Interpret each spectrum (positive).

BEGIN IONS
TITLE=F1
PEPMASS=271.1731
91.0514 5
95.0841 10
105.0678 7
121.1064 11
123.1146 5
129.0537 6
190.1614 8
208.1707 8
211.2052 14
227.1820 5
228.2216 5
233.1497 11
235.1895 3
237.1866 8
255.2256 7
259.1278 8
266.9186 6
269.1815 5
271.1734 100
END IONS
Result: Neutral losses: H2S to 237.1866, CO2 to 227.1820. Formula: undetermined. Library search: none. It comes off at 4.5 min.

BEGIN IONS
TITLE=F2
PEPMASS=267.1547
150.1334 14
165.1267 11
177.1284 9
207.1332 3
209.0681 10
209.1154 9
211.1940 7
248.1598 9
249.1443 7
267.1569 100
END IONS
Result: Tentative composition C13H24NaO4+. A better scan would help confirm this. It comes off at 4.5 min.

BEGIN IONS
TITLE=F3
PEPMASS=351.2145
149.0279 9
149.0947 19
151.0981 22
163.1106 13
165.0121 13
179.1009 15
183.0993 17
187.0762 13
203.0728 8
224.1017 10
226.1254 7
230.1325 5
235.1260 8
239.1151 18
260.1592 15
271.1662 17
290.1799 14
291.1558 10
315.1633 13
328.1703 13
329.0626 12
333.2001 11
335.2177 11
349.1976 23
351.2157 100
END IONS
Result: Tentative composition C20H31O5+. A better scan would help confirm this. It comes off at 4.5 min.

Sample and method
Organism or sample type: Homo sapiens
Mass spectrometer: maXis
Preparation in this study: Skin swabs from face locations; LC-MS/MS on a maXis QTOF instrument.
Time: day 1, 24 hours after first use
Treatment: Colgate facial cleanser
Material: facial skin swab
Dataset: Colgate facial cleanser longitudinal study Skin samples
